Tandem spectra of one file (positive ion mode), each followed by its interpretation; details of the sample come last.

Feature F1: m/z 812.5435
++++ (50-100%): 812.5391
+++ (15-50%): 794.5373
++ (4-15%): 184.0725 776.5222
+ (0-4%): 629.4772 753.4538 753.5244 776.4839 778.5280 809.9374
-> Losses from the precursor: H2O to 794.5373, 2 H2O to 776.5222. Observed at 3.2 min.

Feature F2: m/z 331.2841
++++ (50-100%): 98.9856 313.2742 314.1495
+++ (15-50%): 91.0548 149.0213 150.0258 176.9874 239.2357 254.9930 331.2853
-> Tentatively the lipid MG 16:0 (C19H38O4, [M+H]+). Some main peaks are unassigned, so the spectrum may be mixed. Observed at 2.8 min.

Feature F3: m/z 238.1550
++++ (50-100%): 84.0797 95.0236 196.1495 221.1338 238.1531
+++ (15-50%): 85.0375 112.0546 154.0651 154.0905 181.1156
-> By mass alone: 95.0236 C4H3N2O+, 84.0797 C5H10N+. Commonly read as 84.0797 (lysine or pipecolate immonium), though other structures fit. Observed at 3.1 min.

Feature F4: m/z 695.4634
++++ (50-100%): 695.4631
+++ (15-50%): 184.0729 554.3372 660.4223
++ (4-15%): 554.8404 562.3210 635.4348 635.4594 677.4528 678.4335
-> Losses from the precursor: H2O to 677.4528. Tentative formulas, best first: C41H63N2O7+ (score 0.41, explains 58%). Observed at 2.4 min.

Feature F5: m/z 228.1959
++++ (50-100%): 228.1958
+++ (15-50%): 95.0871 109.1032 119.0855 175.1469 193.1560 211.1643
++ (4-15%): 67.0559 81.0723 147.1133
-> No annotation. Observed at 3.0 min.

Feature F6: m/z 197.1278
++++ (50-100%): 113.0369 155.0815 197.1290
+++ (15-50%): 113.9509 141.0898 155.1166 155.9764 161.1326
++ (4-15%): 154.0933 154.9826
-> Ion formula probably C10H17N2O2+. The call may need more than this one scan. Observed at 2.3 min.

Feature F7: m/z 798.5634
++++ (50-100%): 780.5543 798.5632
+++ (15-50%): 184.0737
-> C44H81NO9P+; most likely C44H80NO9P as [M+H]+. No structure assigned. Likely class: Glycerophospholipids. Confidence 0.83. Observed at 4.0 min.
Peaks:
798.5632: C44H81NO9P+ (precursor)
780.5543: C44H79NO8P+ (loss of H2O)
184.0737: C5H15NO4P+

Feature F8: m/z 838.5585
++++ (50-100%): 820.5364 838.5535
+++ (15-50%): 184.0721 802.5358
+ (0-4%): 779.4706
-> Ion formula probably C46H81NO10P+. Observed at 3.0 min.

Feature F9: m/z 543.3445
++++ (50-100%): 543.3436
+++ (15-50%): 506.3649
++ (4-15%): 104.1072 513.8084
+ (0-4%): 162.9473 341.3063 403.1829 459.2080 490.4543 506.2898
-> By mass alone: 104.1072 C5H14NO+. Commonly read as 104.1072 (choline), though other structures fit. Observed at 2.4 min.

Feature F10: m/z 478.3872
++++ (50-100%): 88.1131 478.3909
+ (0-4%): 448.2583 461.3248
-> Ion formula probably C29H52NO4+. The call may need more than this one scan. Confidence 0.57. Observed at 3.3 min.
Peaks:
478.3909: C29H52NO4+ (precursor)
88.1131: C5H14N+

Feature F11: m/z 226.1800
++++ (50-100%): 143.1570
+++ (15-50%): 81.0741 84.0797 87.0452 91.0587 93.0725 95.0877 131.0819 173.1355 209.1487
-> Ion formula probably C13H24NO2+. Observed at 3.1 min.

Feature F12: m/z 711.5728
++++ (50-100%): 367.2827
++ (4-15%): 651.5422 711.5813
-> Tentatively the lipid MG 17:0 (C20H40O4, [2M+Na]+). This ion alone may not settle the call. Confidence 0.57. Observed at 3.2 min.

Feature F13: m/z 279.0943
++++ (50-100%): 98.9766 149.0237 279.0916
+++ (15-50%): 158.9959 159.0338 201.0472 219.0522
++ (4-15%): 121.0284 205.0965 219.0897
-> Composition C18H16OP+; not identified further. Some main peaks are unassigned, so the spectrum may be mixed. Observed at 3.4 min.

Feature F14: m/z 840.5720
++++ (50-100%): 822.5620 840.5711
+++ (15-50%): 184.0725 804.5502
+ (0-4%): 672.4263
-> Losses from the precursor: H2O to 822.5620, 2 H2O to 804.5502. Observed at 3.6 min.

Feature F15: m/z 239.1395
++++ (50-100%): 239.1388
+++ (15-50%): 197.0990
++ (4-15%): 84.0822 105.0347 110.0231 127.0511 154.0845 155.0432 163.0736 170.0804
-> By mass alone: 110.0231 C5H4NO2+. Observed at 3.5 min.

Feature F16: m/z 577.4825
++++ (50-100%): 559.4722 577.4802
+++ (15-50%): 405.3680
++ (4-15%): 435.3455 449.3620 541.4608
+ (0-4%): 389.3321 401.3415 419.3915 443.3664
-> Ion formula probably C36H65O5+. Confidence 0.56. Observed at 3.1 min.
Peaks:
577.4802: C36H65O5+ (precursor)
559.4722: C36H63O4+ (loss of H2O)
541.4608: C36H61O3+ (loss of 2 H2O)
449.3620: C28H49O4+ (loss of C8H16O)
435.3455: C27H47O4+ (loss of C9H18O)
401.3415: C27H45O2+ (loss of C9H20O3)

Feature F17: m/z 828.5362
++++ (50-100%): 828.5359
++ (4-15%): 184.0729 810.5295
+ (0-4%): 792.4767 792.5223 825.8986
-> Tentatively the lipid PC 36:5;O3 (C44H78NO11P, [M+H]+). This ion alone may not settle the call. Confidence 0.60. Observed at 2.9 min.
Peaks:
828.5359: C44H79NO11P+ (precursor)
810.5295: C44H77NO10P+ (loss of H2O)
184.0729: C5H15NO4P+

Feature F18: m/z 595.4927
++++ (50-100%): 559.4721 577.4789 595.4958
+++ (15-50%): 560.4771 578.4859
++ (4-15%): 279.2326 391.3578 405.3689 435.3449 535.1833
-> C36H67O6+; most likely C36H66O6 as [M+H]+. No structure assigned. Confidence 0.84. Observed at 2.3 min.
Peaks:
595.4958: C36H67O6+ (precursor)
577.4789: C36H65O5+ (loss of H2O)
559.4721: C36H63O4+ (loss of 2 H2O)
435.3449: C27H47O4+ (loss of C9H20O2)
391.3578: C26H47O2+
279.2326: C18H31O2+

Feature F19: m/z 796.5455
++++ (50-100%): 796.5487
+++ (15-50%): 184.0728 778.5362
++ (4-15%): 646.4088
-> C44H79NO9P+; most likely C44H78NO9P as [M+H]+. No structure assigned. Confidence 0.75. Observed at 3.4 min.
Peaks:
796.5487: C44H79NO9P+ (precursor)
778.5362: C44H77NO8P+ (loss of H2O)
646.4088: C33H61NO9P+ (loss of C11H18)
184.0728: C5H15NO4P+

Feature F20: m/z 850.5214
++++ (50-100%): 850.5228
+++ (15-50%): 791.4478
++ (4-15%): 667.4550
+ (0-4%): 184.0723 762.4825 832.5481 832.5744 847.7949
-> C44H78NNaO11P+; most likely C44H78NO11P as [M+Na]+. No structure assigned. Confidence 0.97. Observed at 3.0 min.
Peaks:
850.5228: C44H78NNaO11P+ (precursor)
791.4478: C41H69NaO11P+ (loss of C3H9N)
Structure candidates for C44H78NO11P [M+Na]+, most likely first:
CCCCCC=CCC1C(=CC2OC2CCCC(=O)OC(COC(=O)CCCCCCCCCCCCCCC)COP(=O)([O-])OCC[N+](C)(C)C)C(=O)CC1O (25%)
CCCCCC=CCC=CCCCCCCCC(=O)OCC(COP(=O)([O-])OCC[N+](C)(C)C)OC(=O)CC=CCC1C(O)CC(O)C1C=CC(O)CCCCC (7%)
CCCCCC=CCC=CCCCCCCCC(=O)OC(COC(=O)CC=CCC1C(O)CC(O)C1C=CC(O)CCCCC)COP(=O)([O-])OCC[N+](C)(C)C (6%)
other (62%)

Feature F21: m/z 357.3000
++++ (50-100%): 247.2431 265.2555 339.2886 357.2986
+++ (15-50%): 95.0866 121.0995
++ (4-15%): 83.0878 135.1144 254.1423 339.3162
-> Composition C21H41O4+; not identified further. This ion alone may not settle the call. Observed at 2.9 min.

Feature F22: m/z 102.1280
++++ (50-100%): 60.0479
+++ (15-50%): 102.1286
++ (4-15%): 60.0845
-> Ion formula probably C6H16N+. Some main peaks are unassigned, so the spectrum may be mixed. Observed at 3.5 min.

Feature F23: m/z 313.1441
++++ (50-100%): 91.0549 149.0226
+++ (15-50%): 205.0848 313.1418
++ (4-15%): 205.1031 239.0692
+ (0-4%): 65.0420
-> [M+H]+ of C19H20O4; probably Benzyl butyl phthalate, CCCCOC(=O)c1ccccc1C(=O)OCc1ccccc1 or a near isomer. Likely class: Benzene and substituted derivatives. Confidence 0.83. Observed at 3.0 min.
Peaks:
313.1418: C19H21O4+ (precursor)
239.0692: C15H11O3+ (loss of C4H10O)
205.0848: C12H13O3+ (loss of C7H8O)
149.0226: C8H5O3+ (loss of C11H16O)
91.0549: C7H7+
Structure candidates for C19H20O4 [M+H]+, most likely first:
Benzyl butyl phthalate, CCCCOC(=O)c1ccccc1C(=O)OCc1ccccc1 (83%)
other (17%)

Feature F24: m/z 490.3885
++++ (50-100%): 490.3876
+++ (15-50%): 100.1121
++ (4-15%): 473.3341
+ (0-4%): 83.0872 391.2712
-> Ion formula probably C30H52NO4+. Likely class: Steroids and steroid derivatives. Confidence 0.51. Observed at 3.9 min.
Peaks:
490.3876: C30H52NO4+ (precursor)
391.2712: C23H37NO4+•
100.1121: C6H14N+

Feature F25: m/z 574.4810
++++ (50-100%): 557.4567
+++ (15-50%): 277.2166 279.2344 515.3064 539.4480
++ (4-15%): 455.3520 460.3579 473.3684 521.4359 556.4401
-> Losses from the precursor: NH3 to 557.4567. Tentative formulas, best first: C36H64NO4+ (score 0.89, explains 53%). If right, neutral C36H60O4, [M+NH4]+. Under C36H64NO4+: fragment formulas: 557.4567 C36H61O4+, 539.4480 C36H59O3+, 521.4359 C36H57O2+, 277.2166 C18H29O2+. Observed at 3.4 min.

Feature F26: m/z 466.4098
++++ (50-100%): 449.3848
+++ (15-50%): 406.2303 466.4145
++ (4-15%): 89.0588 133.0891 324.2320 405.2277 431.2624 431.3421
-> Losses from the precursor: NH3 to 449.3848. By mass alone: 89.0588 C4H9O2+. Observed at 3.1 min.

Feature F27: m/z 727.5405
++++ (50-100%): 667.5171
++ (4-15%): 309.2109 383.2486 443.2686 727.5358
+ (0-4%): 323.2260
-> Tentative formulas, best first: C38H81O8P2+ (score 0.09, explains 100%). Observed at 3.2 min.

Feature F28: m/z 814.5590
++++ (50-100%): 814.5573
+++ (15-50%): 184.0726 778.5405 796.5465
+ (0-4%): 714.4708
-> Ion formula probably C44H81NO10P+. Likely class: Glycerophospholipids. Confidence 0.83. Observed at 3.2 min.
Peaks:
814.5573: C44H81NO10P+ (precursor)
796.5465: C44H79NO9P+ (loss of H2O)
778.5405: C44H77NO8P+ (loss of 2 H2O)
184.0726: C5H15NO4P+

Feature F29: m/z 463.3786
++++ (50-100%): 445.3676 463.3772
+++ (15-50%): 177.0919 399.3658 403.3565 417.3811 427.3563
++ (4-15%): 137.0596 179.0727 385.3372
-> Losses from the precursor: H2O to 445.3676, 2 H2O to 427.3563, C2H4O2 to 403.3565. Tentative formulas, best first: C29H51O4+ (score 0.90, explains 47%). If right, neutral C29H50O4, [M+H]+. Under C29H51O4+: fragments: 445.3676 C29H49O3+, 427.3563 C29H47O2+, 403.3565 C27H47O2+, 177.0919 C11H13O2+, 137.0596 C8H9O2+. Observed at 3.4 min.

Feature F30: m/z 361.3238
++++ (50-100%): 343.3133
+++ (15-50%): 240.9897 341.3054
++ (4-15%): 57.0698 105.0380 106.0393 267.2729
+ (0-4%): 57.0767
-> Ion formula probably C21H43O4+. What was isolated is the M+2 isotope of that ion. Observed at 3.7 min.

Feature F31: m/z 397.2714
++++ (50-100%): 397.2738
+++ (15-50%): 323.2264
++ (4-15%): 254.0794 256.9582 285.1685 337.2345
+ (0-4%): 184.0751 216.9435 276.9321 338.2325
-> Composition C21H42KO4+; not identified further. This ion alone may not settle the call. Observed at 3.5 min.

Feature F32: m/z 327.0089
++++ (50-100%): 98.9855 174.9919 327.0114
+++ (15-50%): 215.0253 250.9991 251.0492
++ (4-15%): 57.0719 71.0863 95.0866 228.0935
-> By mass alone: 71.0863 C5H11+. Observed at 3.1 min.

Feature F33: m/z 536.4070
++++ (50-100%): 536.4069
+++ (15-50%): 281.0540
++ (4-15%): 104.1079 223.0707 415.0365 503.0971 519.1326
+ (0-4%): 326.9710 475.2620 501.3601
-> Ion formula probably C28H59NO6P+. Observed at 3.0 min.

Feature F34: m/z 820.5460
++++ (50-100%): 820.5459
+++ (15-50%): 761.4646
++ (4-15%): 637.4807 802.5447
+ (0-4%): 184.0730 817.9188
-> Composition C44H80NNaO9P+; not identified further. Observed at 4.0 min.

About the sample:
Source: Homo sapiens
Run details: material: plasma
Dataset: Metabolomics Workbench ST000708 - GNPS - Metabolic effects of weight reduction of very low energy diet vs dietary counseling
